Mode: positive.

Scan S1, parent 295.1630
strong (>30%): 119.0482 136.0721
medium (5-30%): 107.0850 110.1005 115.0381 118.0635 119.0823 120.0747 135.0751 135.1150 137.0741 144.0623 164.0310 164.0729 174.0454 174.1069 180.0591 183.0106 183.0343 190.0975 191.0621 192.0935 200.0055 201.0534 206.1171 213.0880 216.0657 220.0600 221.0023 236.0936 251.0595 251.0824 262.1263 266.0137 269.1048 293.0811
Ion C15H23N2O4+, likely [M+H]+ of C15H22N2O4; structure open. Likely class: Carboxylic acids and derivatives. A better scan would help confirm this. Retention time: 92 s.
Annotated peaks: m/z 206.1171 C12H16NO2+ loss of C3H7NO2; m/z 119.0823 C4H11N2O2+ loss of C11H12O2; m/z 119.0482 C8H7O+ loss of C7H16N2O3; m/z 115.0381 C5H7O3+ loss of C10H16N2O; m/z 107.0850 C8H11+ loss of C7H12N2O4

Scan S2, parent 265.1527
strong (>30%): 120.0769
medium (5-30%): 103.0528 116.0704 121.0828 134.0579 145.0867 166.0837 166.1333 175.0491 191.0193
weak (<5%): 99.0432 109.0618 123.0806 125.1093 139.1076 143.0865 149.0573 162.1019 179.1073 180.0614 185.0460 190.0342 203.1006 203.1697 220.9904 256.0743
Composition C14H21N2O3+; not identified further. A better scan would help confirm this. Retention time: 129 s.

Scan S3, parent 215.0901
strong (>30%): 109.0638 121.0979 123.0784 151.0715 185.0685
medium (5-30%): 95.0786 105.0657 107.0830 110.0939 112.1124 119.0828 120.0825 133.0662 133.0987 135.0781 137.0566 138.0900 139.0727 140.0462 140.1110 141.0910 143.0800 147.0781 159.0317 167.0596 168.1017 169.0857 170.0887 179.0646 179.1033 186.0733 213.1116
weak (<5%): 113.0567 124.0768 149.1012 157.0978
Ion formula probably C10H15O5+. A better scan would help confirm this. Much of the strong signal is not assigned to this ion. Retention time: 150 s.

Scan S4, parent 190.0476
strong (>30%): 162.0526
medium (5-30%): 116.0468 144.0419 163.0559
Tentative formulas, best first: C8H9NNaO3+ (score 0.09, explains 78%). Neutral losses: CO to 162.0526, CH2O2 to 144.0419, C2H2O3 to 116.0468. Retention time: 63 s.

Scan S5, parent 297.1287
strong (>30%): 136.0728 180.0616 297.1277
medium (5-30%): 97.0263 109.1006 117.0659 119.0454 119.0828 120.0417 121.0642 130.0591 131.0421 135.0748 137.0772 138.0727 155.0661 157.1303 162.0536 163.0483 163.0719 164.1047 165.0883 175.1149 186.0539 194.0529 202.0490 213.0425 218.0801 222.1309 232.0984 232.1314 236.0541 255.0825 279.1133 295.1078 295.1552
Neutral losses: C6H12O6 to 117.0659. Low-mass fragments fit 117.0659 C4H9N2O2+, 109.1006 C8H13+. Retention time: 89 s.

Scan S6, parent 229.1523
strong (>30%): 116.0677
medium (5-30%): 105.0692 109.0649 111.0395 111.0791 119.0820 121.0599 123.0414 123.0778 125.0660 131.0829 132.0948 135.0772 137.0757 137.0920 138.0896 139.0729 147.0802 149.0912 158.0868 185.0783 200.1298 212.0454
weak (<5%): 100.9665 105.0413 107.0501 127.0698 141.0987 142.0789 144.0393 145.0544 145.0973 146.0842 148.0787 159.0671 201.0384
Low-mass fragments fit 149.0912 C5H13N2O3+. Retention time: 65 s.

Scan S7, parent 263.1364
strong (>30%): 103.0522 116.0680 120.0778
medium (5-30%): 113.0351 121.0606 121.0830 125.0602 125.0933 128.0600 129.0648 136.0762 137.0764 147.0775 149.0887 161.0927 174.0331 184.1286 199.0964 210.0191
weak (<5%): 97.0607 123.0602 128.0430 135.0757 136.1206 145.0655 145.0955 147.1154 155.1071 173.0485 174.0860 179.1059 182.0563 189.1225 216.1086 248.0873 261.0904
Ion C12H20N2NaO3+, likely [M+Na]+ of C12H20N2O3; structure open. A better scan would help confirm this. Retention time: 136 s.
Annotated peaks: m/z 189.1225 C8H17N2O3+ loss of C4H3Na; m/z 179.1059 C11H15O2+ loss of CH5N2NaO; m/z 155.1071 C9H15O2+ loss of C3H5N2NaO; m/z 147.0775 C8H12NaO+ loss of C4H8N2O2; m/z 145.0655 C10H9O+ loss of C2H11N2NaO2; m/z 136.0762 C8H10NO+ loss of C4H10NNaO2; m/z 135.0757 C4H11N2O3+ loss of C8H9Na; m/z 129.0648 C5H9N2O2+ loss of C7H11NaO; m/z 125.0933 C6H14NaO+ loss of C6H6N2O2; m/z 125.0602 C7H9O2+ loss of C5H11N2NaO; m/z 121.0606 C3H9N2O3+ loss of C9H11Na; m/z 120.0778 C6H11NNa+ loss of C6H9NO3

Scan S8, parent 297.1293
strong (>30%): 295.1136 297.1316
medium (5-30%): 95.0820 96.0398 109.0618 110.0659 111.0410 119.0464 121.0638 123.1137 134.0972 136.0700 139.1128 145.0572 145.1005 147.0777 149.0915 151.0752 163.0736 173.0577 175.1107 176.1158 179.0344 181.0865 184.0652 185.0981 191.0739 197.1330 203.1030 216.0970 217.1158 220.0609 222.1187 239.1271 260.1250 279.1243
Ion formula probably C13H22NaO6+. A better scan would help confirm this. Retention time: 150 s.

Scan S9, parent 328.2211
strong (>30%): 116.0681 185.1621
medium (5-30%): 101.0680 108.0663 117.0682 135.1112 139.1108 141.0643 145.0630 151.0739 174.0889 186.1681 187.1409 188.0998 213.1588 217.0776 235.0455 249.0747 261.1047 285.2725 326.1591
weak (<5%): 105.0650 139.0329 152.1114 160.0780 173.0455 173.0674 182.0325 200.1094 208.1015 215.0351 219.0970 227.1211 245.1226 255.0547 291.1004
Ion formula probably C16H30N3O4+. A better scan would help confirm this. Retention time: 132 s.

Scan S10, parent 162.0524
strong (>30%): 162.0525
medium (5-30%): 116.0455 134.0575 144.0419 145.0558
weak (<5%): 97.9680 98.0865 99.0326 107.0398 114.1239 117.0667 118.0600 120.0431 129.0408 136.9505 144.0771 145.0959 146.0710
Composition C7H9NNaO2+; not identified further. A better scan would help confirm this. Retention time: 69 s.

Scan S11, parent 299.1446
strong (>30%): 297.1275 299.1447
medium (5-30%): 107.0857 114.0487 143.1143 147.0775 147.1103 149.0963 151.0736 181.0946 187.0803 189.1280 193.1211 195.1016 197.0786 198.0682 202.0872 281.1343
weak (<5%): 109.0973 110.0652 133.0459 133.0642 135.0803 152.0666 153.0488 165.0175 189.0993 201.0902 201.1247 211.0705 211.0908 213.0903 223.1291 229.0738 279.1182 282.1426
Ion formula probably C13H24NaO6+. A better scan would help confirm this. Retention time: 143 s.

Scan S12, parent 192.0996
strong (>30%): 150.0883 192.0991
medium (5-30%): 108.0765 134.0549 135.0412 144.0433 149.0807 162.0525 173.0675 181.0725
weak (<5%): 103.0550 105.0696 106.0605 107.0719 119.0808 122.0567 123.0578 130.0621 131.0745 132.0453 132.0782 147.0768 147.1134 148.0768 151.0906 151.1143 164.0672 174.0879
Ion formula probably C9H15NNaO2+. A better scan would help confirm this. Retention time: 141 s.
Annotated peaks: m/z 192.0991 C9H15NNaO2+ (precursor); m/z 174.0879 C9H13NNaO+ loss of H2O; m/z 164.0672 C7H11NNaO2+ loss of C2H4; m/z 162.0525 C7H9NNaO2+ loss of C2H6; m/z 150.0883 C7H13NNaO+ loss of C2H2O; m/z 135.0412 C6H8NaO2+ loss of C3H7N; m/z 132.0782 C7H11NNa+ loss of C2H4O2; m/z 130.0621 C7H9NNa+ loss of C2H6O2; m/z 122.0567 C5H9NNaO+ loss of C4H6O; m/z 105.0696 C8H9+ loss of CH6NNaO2; m/z 103.0550 C8H7+ loss of CH8NNaO2

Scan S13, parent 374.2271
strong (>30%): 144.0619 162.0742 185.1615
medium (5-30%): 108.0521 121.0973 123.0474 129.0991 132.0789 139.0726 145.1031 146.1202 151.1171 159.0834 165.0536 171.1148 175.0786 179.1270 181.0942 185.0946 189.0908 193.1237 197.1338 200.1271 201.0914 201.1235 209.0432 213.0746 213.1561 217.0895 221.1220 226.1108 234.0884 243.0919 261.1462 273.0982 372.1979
Ion formula probably C17H32N3O6+. A better scan would help confirm this. Retention time: 148 s.

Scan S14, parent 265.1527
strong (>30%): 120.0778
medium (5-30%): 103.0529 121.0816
Ion C14H21N2O3+, likely [M+H]+ of C14H20N2O3; structure open. A better scan would help confirm this. Retention time: 99 s.
Possible structures for C14H20N2O3 [M+H]+ (probability): 2-(butylcarbamoylamino)-3-phenylpropanoic acid, CCCCNC(=O)NC(Cc1ccccc1)C(=O)O, p=15%; Phenylalanylvaline, CC(C)C(NC(=O)C(N)Cc1ccccc1)C(=O)O, p=3%; 2-(butan-2-ylcarbamoylamino)-3-phenylpropanoic acid, CCC(C)NC(=O)NC(Cc1ccccc1)C(=O)O, p=3%; not listed, p=79%

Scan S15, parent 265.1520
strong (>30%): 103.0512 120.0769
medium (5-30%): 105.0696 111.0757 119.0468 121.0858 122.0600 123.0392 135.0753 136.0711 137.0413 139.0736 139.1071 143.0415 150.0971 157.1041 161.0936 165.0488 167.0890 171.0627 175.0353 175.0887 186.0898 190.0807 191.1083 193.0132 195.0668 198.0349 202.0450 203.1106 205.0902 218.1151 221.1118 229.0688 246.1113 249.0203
Low-mass fragments fit 121.0858 C5H13O3+. Retention time: 77 s.

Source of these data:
Sample origin: Atta texana
Mass spectrometer: maXis
Material: fungus garden
Method: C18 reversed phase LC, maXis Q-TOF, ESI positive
Extract: dichloromethane-methanol (2:1)
Setting: fungus garden layer A
Title: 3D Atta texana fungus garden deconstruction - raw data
